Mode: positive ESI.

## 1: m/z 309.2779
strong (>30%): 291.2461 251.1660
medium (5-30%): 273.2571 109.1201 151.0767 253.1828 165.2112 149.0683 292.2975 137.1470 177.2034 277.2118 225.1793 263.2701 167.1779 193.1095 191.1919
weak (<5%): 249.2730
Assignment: Tentative composition C20H37O2+. Some main peaks are unassigned, so the spectrum may be mixed. RT 18.0 min.

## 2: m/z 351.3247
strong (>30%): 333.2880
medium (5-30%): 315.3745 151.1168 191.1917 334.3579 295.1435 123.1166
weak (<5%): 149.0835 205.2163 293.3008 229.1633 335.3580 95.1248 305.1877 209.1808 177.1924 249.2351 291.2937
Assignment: Tentative composition C23H43O2+. A better scan would help confirm this. Some main peaks are unassigned, so the spectrum may be mixed. RT 18.1 min.

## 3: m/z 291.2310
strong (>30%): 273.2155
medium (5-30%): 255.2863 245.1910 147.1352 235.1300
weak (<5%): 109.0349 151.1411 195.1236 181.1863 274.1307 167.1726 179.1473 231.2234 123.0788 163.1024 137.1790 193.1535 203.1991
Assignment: Ion formula C19H31O2+; adduct and structure open. A better scan would help confirm this. Some main peaks are unassigned, so the spectrum may be mixed. RT 18.3 min.

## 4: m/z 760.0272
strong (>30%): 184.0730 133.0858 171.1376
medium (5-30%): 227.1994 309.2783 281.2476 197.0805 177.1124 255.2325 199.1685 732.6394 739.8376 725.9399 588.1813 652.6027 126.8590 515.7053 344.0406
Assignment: Fragments with one fitting formula: 171.1376 C10H19O2+, 133.0858 C6H13O3+. Commonly read as 133.0858 (polyethylene glycol unit), though other structures fit. RT 18.3 min.

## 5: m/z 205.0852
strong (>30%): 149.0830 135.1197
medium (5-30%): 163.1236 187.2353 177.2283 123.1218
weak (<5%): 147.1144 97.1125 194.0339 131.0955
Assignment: Ion formula C12H13O3+; adduct and structure open. A better scan would help confirm this. Some main peaks are unassigned, so the spectrum may be mixed. RT 18.4 min.

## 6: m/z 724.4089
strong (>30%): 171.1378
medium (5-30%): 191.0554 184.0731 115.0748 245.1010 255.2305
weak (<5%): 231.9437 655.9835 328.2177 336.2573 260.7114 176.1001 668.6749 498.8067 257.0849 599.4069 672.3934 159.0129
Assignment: Fragments with one fitting formula: 171.1378 C10H19O2+, 115.0748 C6H11O2+. RT 18.4 min.

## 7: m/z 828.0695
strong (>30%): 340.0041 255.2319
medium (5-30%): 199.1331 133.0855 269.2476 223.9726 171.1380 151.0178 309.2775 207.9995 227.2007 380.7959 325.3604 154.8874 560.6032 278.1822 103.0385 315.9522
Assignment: Fragments with one fitting formula: 171.1380 C10H19O2+, 133.0855 C6H13O3+, 103.0385 C4H7O3+. Commonly read as 133.0855 (polyethylene glycol unit), though other structures fit. RT 18.4 min.

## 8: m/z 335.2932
strong (>30%): 319.2987 301.2882 109.1008 [C8H13+] 95.0850 [C7H11+]
medium (5-30%): 123.1165 [C9H15+] 97.1007 [C7H13+] 135.1165 [C10H15+] 121.1008 [C9H13+] 149.1322 [C11H17+] 137.1321 [C10H17+] 114.0910 111.1164 [C8H15+] 161.1320 [C12H17+] 147.1165 [C11H15+] 133.1009 [C10H13+] 128.1068 175.1478 [C13H19+] 189.1634 [C14H21+]
Assignment: Likely formula C22H38O2 ([M+H]+, ion C22H39O2+). Confidence 0.74. RT 18.5 min.

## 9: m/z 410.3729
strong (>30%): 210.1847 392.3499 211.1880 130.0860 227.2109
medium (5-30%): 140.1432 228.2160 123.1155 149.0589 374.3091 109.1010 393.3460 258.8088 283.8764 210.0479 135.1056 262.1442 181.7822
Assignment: Losses from the precursor: NH3 to 393.3460. Fragments with one fitting formula: 140.1432 C9H18N+, 130.0860 C6H12NO2+, 109.1010 C8H13+. RT 18.7 min.

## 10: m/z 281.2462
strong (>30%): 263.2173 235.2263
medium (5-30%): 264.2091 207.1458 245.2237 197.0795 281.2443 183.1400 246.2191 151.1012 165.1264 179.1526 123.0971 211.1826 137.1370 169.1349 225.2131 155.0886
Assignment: Tentative composition C18H33O2+. Some main peaks are unassigned, so the spectrum may be mixed. RT 18.8 min.

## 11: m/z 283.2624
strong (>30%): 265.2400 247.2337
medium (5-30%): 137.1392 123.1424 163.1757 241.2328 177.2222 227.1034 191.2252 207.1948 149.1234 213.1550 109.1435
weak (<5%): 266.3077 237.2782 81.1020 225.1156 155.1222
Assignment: Tentative composition C18H35O2+. A better scan would help confirm this. Some main peaks are unassigned, so the spectrum may be mixed. RT 18.8 min.

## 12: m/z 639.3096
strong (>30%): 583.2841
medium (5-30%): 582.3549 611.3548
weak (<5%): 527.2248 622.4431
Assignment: Ranked ion formulas (unconfirmed): C31H47N2O12+, score 0.08. RT 18.9 min.

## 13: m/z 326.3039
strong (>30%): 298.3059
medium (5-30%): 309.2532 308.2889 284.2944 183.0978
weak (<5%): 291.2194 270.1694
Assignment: Ion formula C20H40NO2+; adduct and structure open. RT 18.9 min.

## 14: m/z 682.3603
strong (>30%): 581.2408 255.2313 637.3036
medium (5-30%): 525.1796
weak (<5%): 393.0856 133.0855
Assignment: Losses from the precursor: C2H7N to 637.3036. Ranked ion formulas (unconfirmed): C31H56NO15+, score 0.46. RT 19.0 min.

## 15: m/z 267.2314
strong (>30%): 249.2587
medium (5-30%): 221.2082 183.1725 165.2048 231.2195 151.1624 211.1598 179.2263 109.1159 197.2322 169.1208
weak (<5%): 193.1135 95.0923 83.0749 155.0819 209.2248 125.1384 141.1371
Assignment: Ion formula C17H31O2+; adduct and structure open. A better scan would help confirm this. Some main peaks are unassigned, so the spectrum may be mixed. RT 19.1 min.

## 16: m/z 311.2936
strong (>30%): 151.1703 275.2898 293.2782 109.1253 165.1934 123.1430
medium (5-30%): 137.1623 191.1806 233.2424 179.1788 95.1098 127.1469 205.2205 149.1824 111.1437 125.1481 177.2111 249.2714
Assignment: Likely formula C20H38O2 ([M+H]+, ion C20H39O2+). Some main peaks are unassigned, so the spectrum may be mixed. RT 19.3 min.

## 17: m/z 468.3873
strong (>30%): 133.0856 413.0537 239.0464
medium (5-30%): 177.1117 141.0696 [C11H9+] 227.0464 159.0802 [C11H11O+] 169.0758 117.0906 [C6H13O2+] 175.0154
weak (<5%): 283.1078 97.1008 [C7H13+] 221.0352 111.1162 283.1750 129.0697 163.1116 239.1480
Assignment: Tentatively Hexaethylene glycol monododecyl ether, CCCCCCCCCCCCOCCOCCOCCOCCOCCOCCO or a related isomer (C24H50O7, [M+NH4]+). Likely class: Organooxygen compounds. Confidence 0.51. RT 19.3 min.
Structure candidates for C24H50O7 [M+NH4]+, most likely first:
  Hexaethylene glycol monododecyl ether, CCCCCCCCCCCCOCCOCCOCCOCCOCCOCCO, p=0.51
  other, p=0.49

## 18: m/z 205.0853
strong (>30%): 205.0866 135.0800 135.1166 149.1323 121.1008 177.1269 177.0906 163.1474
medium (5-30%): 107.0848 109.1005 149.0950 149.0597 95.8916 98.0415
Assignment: Tentative composition C12H13O3+. RT 19.4 min.

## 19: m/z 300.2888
strong (>30%): 300.2905 [C18H38NO2+ (precursor)] 283.2627 [C18H35O2+ loss of NH3] 282.2786 [C18H36NO+ loss of H2O]
medium (5-30%): 239.2373 [C16H31O+ loss of C2H7NO] 282.3146 95.0850 [C7H11+] 140.1431 [C9H18N+] 109.1009 [C8H13+]
weak (<5%): 97.1006 [C7H13+] 263.7329 123.1166 [C9H15+] 137.1325
Assignment: Tentatively Palmitoylethanolamide, CCCCCCCCCCCCCCCC(=O)NCCO or a related isomer (C18H37NO2, [M+H]+). Likely class: Organonitrogen compounds. Confidence 0.59. RT 19.4 min.
Structure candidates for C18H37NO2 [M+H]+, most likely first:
  Palmitoylethanolamide, CCCCCCCCCCCCCCCC(=O)NCCO, p=0.59
  2-aminoethyl hexadecanoate, CCCCCCCCCCCCCCCC(=O)OCCN, p=0.03
  other, p=0.38

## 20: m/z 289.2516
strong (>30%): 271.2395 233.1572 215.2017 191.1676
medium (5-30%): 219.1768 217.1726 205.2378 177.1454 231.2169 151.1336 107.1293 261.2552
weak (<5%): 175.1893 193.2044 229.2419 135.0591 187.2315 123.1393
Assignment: Ion formula C20H33O+; adduct and structure open. A better scan would help confirm this. Some main peaks are unassigned, so the spectrum may be mixed. RT 19.5 min.

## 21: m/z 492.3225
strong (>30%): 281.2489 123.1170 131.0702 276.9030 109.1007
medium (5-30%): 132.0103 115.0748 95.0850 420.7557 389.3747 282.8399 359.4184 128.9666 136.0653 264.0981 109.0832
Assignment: Tentative composition C28H47NO4P+. A better scan would help confirm this. RT 19.5 min.

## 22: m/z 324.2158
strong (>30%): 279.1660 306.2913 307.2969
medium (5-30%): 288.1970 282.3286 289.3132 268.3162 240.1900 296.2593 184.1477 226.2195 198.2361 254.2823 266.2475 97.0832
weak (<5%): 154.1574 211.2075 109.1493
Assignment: Tentative composition C18H30NO4+. Some main peaks are unassigned, so the spectrum may be mixed. RT 19.6 min.

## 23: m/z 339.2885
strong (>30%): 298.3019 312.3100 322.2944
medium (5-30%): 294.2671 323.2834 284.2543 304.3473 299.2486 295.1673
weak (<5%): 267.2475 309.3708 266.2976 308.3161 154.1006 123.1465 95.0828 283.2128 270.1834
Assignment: Ion formula C21H39O3+; adduct and structure open. A better scan would help confirm this. Some main peaks are unassigned, so the spectrum may be mixed. RT 19.7 min.

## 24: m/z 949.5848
strong (>30%): 363.1709 [C20H28O4P+]
medium (5-30%): 307.1086 [C16H20O4P+] 419.2335 [C24H36O4P+] 251.0461 [C12H12O4P+]
weak (<5%): 475.2961
Assignment: Tentative composition C56H87O8P2+. Confidence 0.68. RT 19.9 min.
Structure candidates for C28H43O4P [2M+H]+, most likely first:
  bis(2,4-ditert-butylphenyl) hydrogen phosphate, CC(C)(C)c1ccc(OP(=O)(O)Oc2ccc(C(C)(C)C)cc2C(C)(C)C)c(C(C)(C)C)c1, p=0.30
  other, p=0.70

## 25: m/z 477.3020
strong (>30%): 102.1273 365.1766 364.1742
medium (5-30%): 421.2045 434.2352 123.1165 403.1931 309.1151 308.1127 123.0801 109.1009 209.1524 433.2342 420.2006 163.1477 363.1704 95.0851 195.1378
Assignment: Fragments with one fitting formula: 163.1477 C12H19+, 123.1165 C9H15+, 123.0801 C8H11O+, 109.1009 C8H13+, 102.1273 C6H16N+, 95.0851 C7H11+. RT 19.9 min.

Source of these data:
Species: Homo sapiens
Mass spectrometer: LTQ Orbitrap Velos
Study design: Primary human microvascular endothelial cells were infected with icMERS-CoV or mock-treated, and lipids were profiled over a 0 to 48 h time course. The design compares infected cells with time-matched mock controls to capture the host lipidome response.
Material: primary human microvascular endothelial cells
Time: 0 h
Treatment: icMERS-CoV infection
Method: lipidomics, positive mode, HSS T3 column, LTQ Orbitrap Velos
Extract: MPLEx chloroform phase (lipids)
Data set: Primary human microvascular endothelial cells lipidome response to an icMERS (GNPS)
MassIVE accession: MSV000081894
